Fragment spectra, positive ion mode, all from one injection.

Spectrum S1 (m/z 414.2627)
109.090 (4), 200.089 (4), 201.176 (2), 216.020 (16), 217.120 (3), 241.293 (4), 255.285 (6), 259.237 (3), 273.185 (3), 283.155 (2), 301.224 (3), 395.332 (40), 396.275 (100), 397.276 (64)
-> The ion is C25H36NO4+. A better scan would help confirm this. Much of the strong signal is not assigned to this ion. RT = 1862 s

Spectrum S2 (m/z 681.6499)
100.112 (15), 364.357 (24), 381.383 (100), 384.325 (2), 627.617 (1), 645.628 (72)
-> [M+H]+ of C42H84N2O4; a weak lead is CCCCCCC(O)CCCCCCCCCCC(=O)NCCCCCCNC(=O)CCCCCCCCCCC(O)CCCCCC or something close to it. Estimated probability 0.59. RT = 1863 s.
Assigned peaks: 100.112 = C6H14N+; 364.357 = C24H46NO+; 381.383 = C24H49N2O+; 645.628 = C42H81N2O2+ loss of 2 H2O
Possible structures for C42H84N2O4 [M+H]+ (probability): CCCCCCC(O)CCCCCCCCCCC(=O)NCCCCCCNC(=O)CCCCCCCCCCC(O)CCCCCC (0.59); other (0.41)

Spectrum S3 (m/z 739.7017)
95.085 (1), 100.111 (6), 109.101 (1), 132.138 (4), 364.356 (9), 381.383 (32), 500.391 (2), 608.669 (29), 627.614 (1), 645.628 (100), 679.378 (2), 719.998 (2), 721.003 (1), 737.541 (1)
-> Fragments with one fitting formula: 100.111 C6H14N+. Ranked ion formulas (unconfirmed): C44H91N4O4+ (score 0.14, explains 83%). RT = 1864 s

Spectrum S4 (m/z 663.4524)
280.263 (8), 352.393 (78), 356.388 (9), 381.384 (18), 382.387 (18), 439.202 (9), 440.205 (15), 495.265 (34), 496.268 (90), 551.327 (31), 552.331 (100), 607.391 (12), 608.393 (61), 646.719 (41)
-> The ion is C42H64O4P+. Much of the strong signal is not assigned to this ion. RT = 1866 s

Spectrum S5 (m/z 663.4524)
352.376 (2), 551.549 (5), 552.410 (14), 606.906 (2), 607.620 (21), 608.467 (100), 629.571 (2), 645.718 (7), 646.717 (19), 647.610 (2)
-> The ion is C42H64O4P+. A better scan would help confirm this. Much of the strong signal is not assigned to this ion. RT = 1866 s

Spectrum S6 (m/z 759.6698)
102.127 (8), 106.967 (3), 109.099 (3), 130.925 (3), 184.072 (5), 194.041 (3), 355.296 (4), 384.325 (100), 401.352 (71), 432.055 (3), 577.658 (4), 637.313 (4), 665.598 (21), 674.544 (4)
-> Fragments with one fitting formula: 102.127 C6H16N+. Ranked ion formulas (unconfirmed): C46H87N4O4+ (score 0.12, explains 62%). RT = 1867 s

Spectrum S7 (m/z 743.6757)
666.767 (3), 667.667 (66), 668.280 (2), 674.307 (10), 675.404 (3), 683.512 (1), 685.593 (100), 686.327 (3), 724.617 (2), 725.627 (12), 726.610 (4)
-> Best ion formula, uncertain: C49H88N2NaO+. A better scan would help confirm this. RT = 1871 s

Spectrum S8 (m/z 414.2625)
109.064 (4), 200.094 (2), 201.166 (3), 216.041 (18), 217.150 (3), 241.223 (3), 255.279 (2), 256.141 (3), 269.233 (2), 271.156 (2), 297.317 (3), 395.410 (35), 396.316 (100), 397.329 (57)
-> The ion is C25H36NO4+. A better scan would help confirm this. Much of the strong signal is not assigned to this ion. RT = 1873 s

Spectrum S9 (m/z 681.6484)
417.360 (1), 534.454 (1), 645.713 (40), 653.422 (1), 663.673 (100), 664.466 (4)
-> The ion is C42H85N2O4+. A better scan would help confirm this. Much of the strong signal is not assigned to this ion. RT = 1874 s

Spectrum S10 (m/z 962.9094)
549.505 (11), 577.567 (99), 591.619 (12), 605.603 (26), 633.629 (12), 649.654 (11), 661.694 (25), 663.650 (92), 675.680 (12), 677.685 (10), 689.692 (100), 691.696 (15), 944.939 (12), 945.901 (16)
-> Best ion formula, uncertain: C61H120NO6+. RT = 1877 s

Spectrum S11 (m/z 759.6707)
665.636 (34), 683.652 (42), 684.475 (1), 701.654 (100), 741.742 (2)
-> Ranked ion formulas (unconfirmed): C44H92N2O5P+ (score 0.21, explains 90%). RT = 1878 s

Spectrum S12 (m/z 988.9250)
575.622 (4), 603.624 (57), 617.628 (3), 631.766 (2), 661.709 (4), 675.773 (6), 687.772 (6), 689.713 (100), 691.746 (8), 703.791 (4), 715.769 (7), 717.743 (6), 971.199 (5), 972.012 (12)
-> Likely formula C63H118O6 ([M+NH4]+, ion C63H122NO6+). Class: Glycerolipids. Estimated probability 0.74. RT = 1879 s.
Assigned peaks: 675.773 = C48H99+; 687.772 = C49H99+; 689.713 = C47H93O2+; 715.769 = C50H99O+

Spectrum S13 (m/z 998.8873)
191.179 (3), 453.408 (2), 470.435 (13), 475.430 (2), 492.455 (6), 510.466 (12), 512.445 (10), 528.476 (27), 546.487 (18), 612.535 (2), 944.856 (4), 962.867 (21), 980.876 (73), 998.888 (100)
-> Mass differences fit H2O to 980.876, 2 H2O to 962.867. RT = 1881 s

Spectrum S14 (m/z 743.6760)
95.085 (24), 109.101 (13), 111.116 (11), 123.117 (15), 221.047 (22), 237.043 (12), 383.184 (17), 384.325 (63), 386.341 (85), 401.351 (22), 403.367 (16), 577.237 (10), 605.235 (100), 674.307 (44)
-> Fragments with one fitting formula: 123.117 C9H15+, 111.116 C8H15+, 109.101 C8H13+, 95.085 C7H11+. RT = 1881 s

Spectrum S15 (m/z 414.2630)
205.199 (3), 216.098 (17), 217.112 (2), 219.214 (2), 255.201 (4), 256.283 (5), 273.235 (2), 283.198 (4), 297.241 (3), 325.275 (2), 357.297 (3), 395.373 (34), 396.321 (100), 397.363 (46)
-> The ion is C25H36NO4+. A better scan would help confirm this. Much of the strong signal is not assigned to this ion. RT = 1883 s

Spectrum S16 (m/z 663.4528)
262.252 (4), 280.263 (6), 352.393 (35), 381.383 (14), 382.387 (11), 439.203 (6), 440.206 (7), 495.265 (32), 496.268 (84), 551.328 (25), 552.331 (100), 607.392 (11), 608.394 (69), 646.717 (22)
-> The ion is C42H64O4P+. RT = 1883 s

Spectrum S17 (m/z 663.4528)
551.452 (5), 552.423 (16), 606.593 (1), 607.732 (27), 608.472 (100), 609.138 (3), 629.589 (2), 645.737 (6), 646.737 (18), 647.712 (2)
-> The ion is C42H64O4P+. A better scan would help confirm this. Much of the strong signal is not assigned to this ion. RT = 1883 s

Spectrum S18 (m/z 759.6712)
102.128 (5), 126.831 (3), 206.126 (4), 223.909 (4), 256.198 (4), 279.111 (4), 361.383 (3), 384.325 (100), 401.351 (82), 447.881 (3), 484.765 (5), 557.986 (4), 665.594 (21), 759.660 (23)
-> Ranked ion formulas (unconfirmed): C44H92N2O5P+ (score 0.24, explains 73%). RT = 1887 s

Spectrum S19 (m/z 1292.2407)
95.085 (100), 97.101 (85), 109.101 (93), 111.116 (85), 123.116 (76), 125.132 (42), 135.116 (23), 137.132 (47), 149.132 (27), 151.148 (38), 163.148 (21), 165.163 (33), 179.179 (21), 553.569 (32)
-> Fragments with one fitting formula: 165.163 C12H21+, 163.148 C12H19+, 151.148 C11H19+, 149.132 C11H17+, 137.132 C10H17+, 135.116 C10H15+, 125.132 C9H17+, 123.116 C9H15+, 111.116 C8H15+, 109.101 C8H13+, 97.101 C7H13+, 95.085 C7H11+. RT = 1890 s

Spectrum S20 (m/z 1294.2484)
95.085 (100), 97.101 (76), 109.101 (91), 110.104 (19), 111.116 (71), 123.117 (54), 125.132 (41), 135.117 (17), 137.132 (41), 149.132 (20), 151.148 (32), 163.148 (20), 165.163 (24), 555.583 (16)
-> Fragments with one fitting formula: 165.163 C12H21+, 163.148 C12H19+, 151.148 C11H19+, 149.132 C11H17+, 137.132 C10H17+, 135.117 C10H15+, 125.132 C9H17+, 123.117 C9H15+, 111.116 C8H15+, 109.101 C8H13+, 97.101 C7H13+, 95.085 C7H11+. RT = 1890 s

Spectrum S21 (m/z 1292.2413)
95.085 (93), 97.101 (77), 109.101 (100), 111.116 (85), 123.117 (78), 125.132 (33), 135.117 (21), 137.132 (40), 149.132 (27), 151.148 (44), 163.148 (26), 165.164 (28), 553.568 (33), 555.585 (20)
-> Fragments with one fitting formula: 165.164 C12H21+, 163.148 C12H19+, 151.148 C11H19+, 149.132 C11H17+, 137.132 C10H17+, 135.117 C10H15+, 125.132 C9H17+, 123.117 C9H15+, 111.116 C8H15+, 109.101 C8H13+, 97.101 C7H13+, 95.085 C7H11+. RT = 1898 s

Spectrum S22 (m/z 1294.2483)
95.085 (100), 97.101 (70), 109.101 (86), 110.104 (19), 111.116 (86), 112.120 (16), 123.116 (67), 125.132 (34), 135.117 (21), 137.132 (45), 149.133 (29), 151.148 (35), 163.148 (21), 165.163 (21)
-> Fragments with one fitting formula: 165.163 C12H21+, 163.148 C12H19+, 151.148 C11H19+, 149.133 C11H17+, 137.132 C10H17+, 135.117 C10H15+, 125.132 C9H17+, 123.116 C9H15+, 111.116 C8H15+, 109.101 C8H13+, 97.101 C7H13+, 95.085 C7H11+. RT = 1899 s

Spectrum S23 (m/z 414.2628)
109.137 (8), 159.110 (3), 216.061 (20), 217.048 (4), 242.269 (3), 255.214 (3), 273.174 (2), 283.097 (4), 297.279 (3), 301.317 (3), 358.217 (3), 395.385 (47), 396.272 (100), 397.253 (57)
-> The ion is C25H36NO4+. A better scan would help confirm this. Much of the strong signal is not assigned to this ion. RT = 1901 s

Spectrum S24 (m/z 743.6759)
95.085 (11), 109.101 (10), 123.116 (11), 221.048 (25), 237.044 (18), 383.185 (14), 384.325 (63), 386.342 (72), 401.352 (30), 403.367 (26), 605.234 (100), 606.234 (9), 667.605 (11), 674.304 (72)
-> Fragments with one fitting formula: 123.116 C9H15+, 109.101 C8H13+, 95.085 C7H11+. RT = 1904 s

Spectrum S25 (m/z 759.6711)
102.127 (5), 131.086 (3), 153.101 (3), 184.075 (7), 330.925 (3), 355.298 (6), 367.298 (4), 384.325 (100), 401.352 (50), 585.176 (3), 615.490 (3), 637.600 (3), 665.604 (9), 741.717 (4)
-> Fragments with one fitting formula: 102.127 C6H16N+. Ranked ion formulas (unconfirmed): C44H92N2O5P+ (score 0.24, explains 78%). RT = 1906 s

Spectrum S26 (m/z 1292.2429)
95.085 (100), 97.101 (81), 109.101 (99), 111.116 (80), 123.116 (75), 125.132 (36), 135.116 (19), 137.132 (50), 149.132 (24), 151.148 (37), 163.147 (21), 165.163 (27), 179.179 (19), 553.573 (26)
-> Fragments with one fitting formula: 165.163 C12H21+, 163.147 C12H19+, 151.148 C11H19+, 149.132 C11H17+, 137.132 C10H17+, 135.116 C10H15+, 125.132 C9H17+, 123.116 C9H15+, 111.116 C8H15+, 109.101 C8H13+, 97.101 C7H13+, 95.085 C7H11+. RT = 1908 s

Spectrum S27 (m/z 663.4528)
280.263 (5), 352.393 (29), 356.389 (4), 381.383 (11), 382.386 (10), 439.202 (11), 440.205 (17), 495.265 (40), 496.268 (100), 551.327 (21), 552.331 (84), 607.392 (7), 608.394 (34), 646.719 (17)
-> The ion is C42H64O4P+. Much of the strong signal is not assigned to this ion. RT = 1911 s

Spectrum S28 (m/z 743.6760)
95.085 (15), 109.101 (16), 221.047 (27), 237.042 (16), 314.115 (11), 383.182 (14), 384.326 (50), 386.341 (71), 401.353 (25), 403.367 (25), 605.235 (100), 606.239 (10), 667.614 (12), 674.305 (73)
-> Best ion formula, uncertain: C49H88N2NaO+. A better scan would help confirm this. RT = 1912 s

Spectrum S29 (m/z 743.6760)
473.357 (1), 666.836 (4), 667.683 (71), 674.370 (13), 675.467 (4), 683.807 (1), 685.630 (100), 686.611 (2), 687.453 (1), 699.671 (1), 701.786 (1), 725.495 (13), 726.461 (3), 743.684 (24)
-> Best ion formula, uncertain: C49H88N2NaO+. A better scan would help confirm this. RT = 1913 s

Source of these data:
Source given for the study: soil microbial community
MS platform: LTQ Orbitrap Velos Pro
Preparation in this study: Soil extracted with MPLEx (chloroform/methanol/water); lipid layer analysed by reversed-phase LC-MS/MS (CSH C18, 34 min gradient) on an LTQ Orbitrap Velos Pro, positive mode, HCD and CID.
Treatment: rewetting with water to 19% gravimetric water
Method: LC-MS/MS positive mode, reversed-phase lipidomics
Time: 90 min after wet-up
Material: arid grassland soil
Data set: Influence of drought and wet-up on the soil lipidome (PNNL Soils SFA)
